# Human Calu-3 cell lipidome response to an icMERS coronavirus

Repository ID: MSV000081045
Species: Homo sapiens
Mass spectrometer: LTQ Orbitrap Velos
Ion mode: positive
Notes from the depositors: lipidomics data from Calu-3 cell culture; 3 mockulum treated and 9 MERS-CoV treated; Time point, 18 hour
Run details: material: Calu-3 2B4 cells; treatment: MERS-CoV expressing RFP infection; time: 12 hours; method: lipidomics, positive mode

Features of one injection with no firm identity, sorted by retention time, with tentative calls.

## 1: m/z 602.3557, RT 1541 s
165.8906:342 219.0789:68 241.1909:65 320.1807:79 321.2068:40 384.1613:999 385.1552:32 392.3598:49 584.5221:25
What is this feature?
The ion is C34H49N3NaO5+. A better scan would help confirm this. Much of the strong signal is not assigned to this ion.

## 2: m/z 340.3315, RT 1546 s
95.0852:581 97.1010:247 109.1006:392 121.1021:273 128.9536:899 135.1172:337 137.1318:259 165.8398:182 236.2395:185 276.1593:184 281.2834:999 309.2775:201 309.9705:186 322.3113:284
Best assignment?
By mass alone: 137.1318 C10H17+, 135.1172 C10H15+, 109.1006 C8H13+, 97.1010 C7H13+, 95.0852 C7H11+. Formula: undetermined. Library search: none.

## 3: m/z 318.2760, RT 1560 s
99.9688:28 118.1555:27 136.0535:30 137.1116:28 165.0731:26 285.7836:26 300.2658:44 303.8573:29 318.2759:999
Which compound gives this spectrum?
Tentative composition C19H37NNaO+. Another ion of the same compound would help confirm this.

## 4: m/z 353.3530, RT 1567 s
95.0854:506[C7H11+] 97.1008:755[C7H13+] 109.1010:946[C8H13+] 111.1166:868[C8H15+] 123.1167:999[C9H15+] 125.1323:224[C9H17+] 127.1124:202[C8H15O+] 128.9530:367 137.1324:521[C10H17+] 149.1325:315[C11H17+] 151.1481:611[C11H19+] 163.1478:200[C12H19+] 165.1654:225 191.1787:263[C14H23+]
Which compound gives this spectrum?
Tentative composition C22H45N2O+. A better scan would help confirm this.

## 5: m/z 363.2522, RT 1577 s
95.0850:67[C7H11+] 104.9726:38 109.1005:91[C8H13+] 121.1009:48[C9H13+] 123.1176:55[C9H15+] 125.9851:34 135.0764:39 135.1177:44[C10H15+] 137.0960:76[C9H13O+] 149.0232:999[C8H5O3+] 161.1320:41[C12H17+] 188.8733:33 227.9136:41 331.0496:51
What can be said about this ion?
Tentatively Diheptyl phthalate, CCCCCCCOC(=O)c1ccccc1C(=O)OCCCCCCC or a related isomer (C22H34O4, [M+H]+).

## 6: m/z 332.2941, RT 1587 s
177.1081:42 205.2592:37 217.1701:122 219.2331:34 231.2081:61 233.2239:33 236.1584:35 248.2967:41 250.2475:49 262.2307:38 276.3146:40 297.2868:221 314.3254:162 315.2679:999[C22H35O+ loss of NH3]
What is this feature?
Tentative composition C22H38NO+.

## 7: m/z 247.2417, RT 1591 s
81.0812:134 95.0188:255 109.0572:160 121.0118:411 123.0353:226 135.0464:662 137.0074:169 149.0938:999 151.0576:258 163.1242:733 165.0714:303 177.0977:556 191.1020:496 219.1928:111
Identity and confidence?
The ion is C18H31+. A better scan would help confirm this. Much of the strong signal is not assigned to this ion.

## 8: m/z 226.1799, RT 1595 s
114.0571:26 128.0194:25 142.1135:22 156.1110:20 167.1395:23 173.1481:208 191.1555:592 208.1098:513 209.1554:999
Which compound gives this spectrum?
Tentative composition C13H24NO2+. Much of the strong signal is not assigned to this ion.

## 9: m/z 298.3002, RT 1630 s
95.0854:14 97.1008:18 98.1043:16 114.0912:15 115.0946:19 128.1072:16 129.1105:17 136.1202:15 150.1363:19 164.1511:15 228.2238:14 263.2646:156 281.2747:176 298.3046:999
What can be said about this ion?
Neutral losses: NH3 to 281.2747, H2O + NH3 to 263.2646. By mass alone: 97.1008 C7H13+, 95.0854 C7H11+. Formula: undetermined. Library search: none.

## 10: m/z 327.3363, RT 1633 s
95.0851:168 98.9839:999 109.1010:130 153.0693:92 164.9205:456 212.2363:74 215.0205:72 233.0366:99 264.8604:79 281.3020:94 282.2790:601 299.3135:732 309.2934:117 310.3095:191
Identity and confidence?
Tentative composition C20H43N2O+. Another ion of the same compound would help confirm this.

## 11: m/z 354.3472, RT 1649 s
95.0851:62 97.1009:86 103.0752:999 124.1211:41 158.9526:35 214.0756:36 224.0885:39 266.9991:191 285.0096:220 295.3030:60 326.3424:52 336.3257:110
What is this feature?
By mass alone: 103.0752 C5H11O2+, 97.1009 C7H13+, 95.0851 C7H11+. Formula: undetermined. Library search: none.

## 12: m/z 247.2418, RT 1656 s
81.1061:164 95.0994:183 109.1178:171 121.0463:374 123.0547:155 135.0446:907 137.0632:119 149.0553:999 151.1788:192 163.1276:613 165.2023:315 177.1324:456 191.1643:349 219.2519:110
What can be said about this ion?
The ion is C18H31+. A better scan would help confirm this. Much of the strong signal is not assigned to this ion.

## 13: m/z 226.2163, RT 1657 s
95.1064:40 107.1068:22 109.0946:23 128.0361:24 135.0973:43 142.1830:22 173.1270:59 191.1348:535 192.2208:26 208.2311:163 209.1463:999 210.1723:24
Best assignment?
The ion is C14H28NO+. A better scan would help confirm this. Much of the strong signal is not assigned to this ion.

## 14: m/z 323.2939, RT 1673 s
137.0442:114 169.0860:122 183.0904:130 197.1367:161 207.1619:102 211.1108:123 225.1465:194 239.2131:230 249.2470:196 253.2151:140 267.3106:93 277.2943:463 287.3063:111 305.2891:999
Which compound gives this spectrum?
Tentative composition C21H39O2+. Much of the strong signal is not assigned to this ion.

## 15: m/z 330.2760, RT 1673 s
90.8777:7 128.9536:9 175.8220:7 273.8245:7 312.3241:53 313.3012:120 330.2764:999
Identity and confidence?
The ion is C20H37NNaO+. Another ion of the same compound would help confirm this.

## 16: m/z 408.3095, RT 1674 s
93.0695:269[C7H9+] 95.0852:660[C7H11+] 107.0853:365[C8H11+] 109.1010:637[C8H13+] 119.0162:219 121.1010:535[C9H13+] 123.1168:512[C9H15+] 135.1169:422[C10H15+] 136.0427:999 137.1326:171[C10H17+] 149.1324:594[C11H17+] 161.1324:121[C12H17+] 163.1479:191[C12H19+] 177.1639:129[C13H21+]
What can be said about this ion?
Tentative composition C24H42NO4+. A better scan would help confirm this.

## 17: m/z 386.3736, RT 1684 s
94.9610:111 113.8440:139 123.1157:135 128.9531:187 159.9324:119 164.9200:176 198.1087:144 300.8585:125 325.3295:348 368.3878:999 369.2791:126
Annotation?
The ion is C22H48N3O2+. A better scan would help confirm this.

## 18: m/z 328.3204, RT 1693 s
95.0851:115[C7H11+] 97.1008:59[C7H13+] 109.1009:83[C8H13+] 111.1167:36 123.1167:55[C9H15+] 137.1324:31 267.2674:58[C18H35O+ loss of C2H7NO] 310.3100:317[C20H40NO+ loss of H2O] 311.2941:939[C20H39O2+ loss of NH3] 328.3208:999[C20H42NO2+ precursor]
What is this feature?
Likely NAE 18:0, CCCCCCCCCCCCCCCCCC(=O)NCCO or a close isomer (C20H41NO2, [M+H]+). Likely class: Organonitrogen compounds.
Ranked candidates for C20H41NO2 [M+H]+: NAE 18:0, CCCCCCCCCCCCCCCCCC(=O)NCCO (70%); not listed (30%)

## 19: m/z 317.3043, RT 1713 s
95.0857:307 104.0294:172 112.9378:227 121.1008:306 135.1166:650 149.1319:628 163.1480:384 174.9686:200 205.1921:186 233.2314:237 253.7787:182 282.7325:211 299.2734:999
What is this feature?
The ion is C19H41O3+. A better scan would help confirm this.

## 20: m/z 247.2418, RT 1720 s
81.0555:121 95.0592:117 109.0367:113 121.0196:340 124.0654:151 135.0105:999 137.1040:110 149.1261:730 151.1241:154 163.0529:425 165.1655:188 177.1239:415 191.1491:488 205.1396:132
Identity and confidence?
The ion is C18H31+. A better scan would help confirm this. Much of the strong signal is not assigned to this ion.

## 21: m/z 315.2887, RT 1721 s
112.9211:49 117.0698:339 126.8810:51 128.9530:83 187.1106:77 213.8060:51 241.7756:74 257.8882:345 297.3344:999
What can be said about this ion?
Tentative composition C19H39O3+. A better scan would help confirm this.

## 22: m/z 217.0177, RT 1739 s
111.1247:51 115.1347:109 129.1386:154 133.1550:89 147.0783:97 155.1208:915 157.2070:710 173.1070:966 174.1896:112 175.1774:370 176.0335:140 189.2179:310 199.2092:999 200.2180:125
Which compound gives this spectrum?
Formula: undetermined. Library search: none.

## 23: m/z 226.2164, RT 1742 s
100.0794:21 114.0848:53 122.9352:31 128.0885:30 135.0759:24 156.1253:40 170.1288:21 191.1359:460 208.2233:123 209.1909:999[C14H25O+ loss of NH3]
What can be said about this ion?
The ion is C14H28NO+. A better scan would help confirm this.

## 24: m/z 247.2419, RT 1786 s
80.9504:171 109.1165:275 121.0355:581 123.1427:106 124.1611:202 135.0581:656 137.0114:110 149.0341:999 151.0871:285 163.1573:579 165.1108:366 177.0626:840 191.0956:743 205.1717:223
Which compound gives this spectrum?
The ion is C18H31+. A better scan would help confirm this. Much of the strong signal is not assigned to this ion.

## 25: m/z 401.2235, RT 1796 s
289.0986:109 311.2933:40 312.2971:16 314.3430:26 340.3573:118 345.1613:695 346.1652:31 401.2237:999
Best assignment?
Neutral losses: C4H8 to 345.1613. Candidate ion formulas, none certain: C24H34O3P+ 0.10. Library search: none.

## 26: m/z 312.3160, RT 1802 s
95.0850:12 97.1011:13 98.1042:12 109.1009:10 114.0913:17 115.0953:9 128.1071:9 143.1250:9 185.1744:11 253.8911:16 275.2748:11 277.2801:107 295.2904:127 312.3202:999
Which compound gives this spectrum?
Neutral losses: NH3 to 295.2904, H2O + NH3 to 277.2801. By mass alone: 109.1009 C8H13+, 97.1011 C7H13+, 95.0850 C7H11+. Formula: undetermined. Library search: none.

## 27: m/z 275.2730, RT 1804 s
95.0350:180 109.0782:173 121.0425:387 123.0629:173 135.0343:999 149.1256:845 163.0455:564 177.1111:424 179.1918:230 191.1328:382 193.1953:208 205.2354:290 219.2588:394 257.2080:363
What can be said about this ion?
The ion is C20H35+. A better scan would help confirm this. Much of the strong signal is not assigned to this ion.

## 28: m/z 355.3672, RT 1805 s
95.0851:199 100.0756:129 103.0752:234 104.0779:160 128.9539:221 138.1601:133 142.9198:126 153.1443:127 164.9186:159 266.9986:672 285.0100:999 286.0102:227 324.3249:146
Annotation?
Likely siloxane background ion.

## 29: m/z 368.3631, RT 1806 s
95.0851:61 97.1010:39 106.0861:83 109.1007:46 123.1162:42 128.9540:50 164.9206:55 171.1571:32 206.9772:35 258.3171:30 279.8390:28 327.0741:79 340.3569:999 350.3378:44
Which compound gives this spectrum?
By mass alone: 106.0861 C4H12NO2+, 95.0851 C7H11+. Candidate ion formulas, none certain: C22H46N3O+ 0.28. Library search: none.
